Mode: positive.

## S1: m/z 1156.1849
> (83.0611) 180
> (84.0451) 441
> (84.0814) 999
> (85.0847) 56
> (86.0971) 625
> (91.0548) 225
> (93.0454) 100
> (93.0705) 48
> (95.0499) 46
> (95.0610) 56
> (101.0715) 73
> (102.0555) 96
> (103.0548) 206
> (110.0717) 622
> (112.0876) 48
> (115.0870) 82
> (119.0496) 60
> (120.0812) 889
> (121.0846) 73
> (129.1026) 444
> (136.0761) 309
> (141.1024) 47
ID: By mass alone: 136.0761 C8H10NO+, 129.1026 C6H13N2O+, 120.0812 C8H10N+, 115.0870 C5H11N2O+, 110.0717 C5H8N3+, 103.0548 C8H7+, 102.0555 C4H8NO2+, 101.0715 C4H9N2O+, 95.0610 C5H7N2+, 93.0454 C5H5N2+, 91.0548 C7H7+, 86.0971 C5H12N+, 84.0814 C5H10N+, 84.0451 C4H6NO+, 83.0611 C4H7N2+. It comes off at 148 s.

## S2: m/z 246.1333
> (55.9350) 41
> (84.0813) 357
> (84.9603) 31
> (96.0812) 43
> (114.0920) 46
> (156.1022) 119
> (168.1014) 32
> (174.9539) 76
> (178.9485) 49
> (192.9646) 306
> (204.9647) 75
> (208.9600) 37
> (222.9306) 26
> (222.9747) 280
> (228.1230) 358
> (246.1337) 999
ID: Ion formula C11H20NO5+; adduct and structure open. A better scan would help confirm this. It comes off at 18 s.

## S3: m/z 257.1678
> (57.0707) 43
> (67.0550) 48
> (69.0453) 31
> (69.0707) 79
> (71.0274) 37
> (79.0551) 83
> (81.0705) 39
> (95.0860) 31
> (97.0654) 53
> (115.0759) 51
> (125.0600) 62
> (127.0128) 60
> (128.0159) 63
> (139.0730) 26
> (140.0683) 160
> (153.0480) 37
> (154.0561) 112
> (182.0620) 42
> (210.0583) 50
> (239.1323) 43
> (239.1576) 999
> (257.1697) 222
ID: Mass differences fit H2O to 239.1576. By mass alone: 97.0654 C6H9O+, 79.0551 C6H7+, 69.0707 C5H9+. It comes off at 141 s.

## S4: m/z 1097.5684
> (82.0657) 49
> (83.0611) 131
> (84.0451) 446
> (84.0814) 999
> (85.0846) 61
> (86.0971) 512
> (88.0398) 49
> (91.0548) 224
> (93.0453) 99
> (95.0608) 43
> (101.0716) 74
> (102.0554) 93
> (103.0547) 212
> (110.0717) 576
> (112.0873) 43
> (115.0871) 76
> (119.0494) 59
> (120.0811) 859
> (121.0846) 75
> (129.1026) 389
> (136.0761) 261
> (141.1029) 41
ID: By mass alone: 136.0761 C8H10NO+, 129.1026 C6H13N2O+, 120.0811 C8H10N+, 115.0871 C5H11N2O+, 110.0717 C5H8N3+, 103.0547 C8H7+, 102.0554 C4H8NO2+, 101.0716 C4H9N2O+, 93.0453 C5H5N2+, 91.0548 C7H7+, 86.0971 C5H12N+, 84.0814 C5H10N+, 84.0451 C4H6NO+, 83.0611 C4H7N2+. It comes off at 148 s.

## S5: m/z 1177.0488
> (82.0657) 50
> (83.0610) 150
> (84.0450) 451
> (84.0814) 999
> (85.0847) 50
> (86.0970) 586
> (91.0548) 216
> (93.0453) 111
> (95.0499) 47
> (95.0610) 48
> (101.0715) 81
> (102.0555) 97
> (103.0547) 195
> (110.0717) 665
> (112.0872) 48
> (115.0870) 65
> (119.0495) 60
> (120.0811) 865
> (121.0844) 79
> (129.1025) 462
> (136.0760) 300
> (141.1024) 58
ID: By mass alone: 136.0760 C8H10NO+, 129.1025 C6H13N2O+, 120.0811 C8H10N+, 115.0870 C5H11N2O+, 110.0717 C5H8N3+, 103.0547 C8H7+, 102.0555 C4H8NO2+, 101.0715 C4H9N2O+, 93.0453 C5H5N2+, 91.0548 C7H7+, 86.0970 C5H12N+, 84.0814 C5H10N+, 84.0450 C4H6NO+, 83.0610 C4H7N2+, 82.0657 C5H8N+. It comes off at 148 s.

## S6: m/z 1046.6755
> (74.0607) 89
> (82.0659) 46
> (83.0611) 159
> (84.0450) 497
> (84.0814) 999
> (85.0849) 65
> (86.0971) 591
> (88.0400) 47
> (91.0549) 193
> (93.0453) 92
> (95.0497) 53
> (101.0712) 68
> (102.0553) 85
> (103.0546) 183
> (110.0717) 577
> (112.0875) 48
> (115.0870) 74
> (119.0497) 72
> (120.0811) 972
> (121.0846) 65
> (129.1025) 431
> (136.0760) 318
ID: By mass alone: 136.0760 C8H10NO+, 120.0811 C8H10N+, 115.0870 C5H11N2O+, 110.0717 C5H8N3+, 103.0546 C8H7+, 102.0553 C4H8NO2+, 101.0712 C4H9N2O+, 95.0497 C6H7O+, 93.0453 C5H5N2+, 91.0549 C7H7+, 86.0971 C5H12N+, 84.0814 C5H10N+, 84.0450 C4H6NO+, 83.0611 C4H7N2+, 74.0607 C3H8NO+. It comes off at 148 s.

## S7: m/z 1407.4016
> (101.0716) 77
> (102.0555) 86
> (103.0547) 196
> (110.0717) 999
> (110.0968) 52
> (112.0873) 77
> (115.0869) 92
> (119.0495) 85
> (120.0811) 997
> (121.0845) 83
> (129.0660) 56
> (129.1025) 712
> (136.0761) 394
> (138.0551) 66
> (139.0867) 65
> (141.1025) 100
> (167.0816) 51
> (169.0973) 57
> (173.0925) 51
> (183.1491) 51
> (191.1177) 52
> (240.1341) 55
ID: By mass alone: 173.0925 C7H13N2O3+, 136.0761 C8H10NO+, 129.1025 C6H13N2O+, 129.0660 C5H9N2O2+, 120.0811 C8H10N+, 115.0869 C5H11N2O+, 112.0873 C5H10N3+, 110.0968 C7H12N+, 110.0717 C5H8N3+, 103.0547 C8H7+, 102.0555 C4H8NO2+, 101.0716 C4H9N2O+. It comes off at 149 s.

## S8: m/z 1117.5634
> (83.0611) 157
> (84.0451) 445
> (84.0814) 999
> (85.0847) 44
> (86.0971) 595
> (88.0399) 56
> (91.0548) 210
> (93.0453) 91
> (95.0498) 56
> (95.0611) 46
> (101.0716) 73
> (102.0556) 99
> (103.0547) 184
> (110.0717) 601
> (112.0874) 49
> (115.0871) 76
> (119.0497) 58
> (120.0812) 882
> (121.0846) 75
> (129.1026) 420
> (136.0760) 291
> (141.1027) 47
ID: By mass alone: 136.0760 C8H10NO+, 129.1026 C6H13N2O+, 120.0812 C8H10N+, 115.0871 C5H11N2O+, 110.0717 C5H8N3+, 103.0547 C8H7+, 102.0556 C4H8NO2+, 101.0716 C4H9N2O+, 95.0498 C6H7O+, 93.0453 C5H5N2+, 91.0548 C7H7+, 88.0399 C3H6NO2+, 86.0971 C5H12N+, 84.0814 C5H10N+, 84.0451 C4H6NO+, 83.0611 C4H7N2+. It comes off at 148 s.

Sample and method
Instrument: Q Exactive Plus
Study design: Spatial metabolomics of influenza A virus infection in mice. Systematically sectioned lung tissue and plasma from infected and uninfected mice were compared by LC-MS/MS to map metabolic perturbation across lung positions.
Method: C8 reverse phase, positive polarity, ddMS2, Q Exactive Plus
Run type: blank
Title: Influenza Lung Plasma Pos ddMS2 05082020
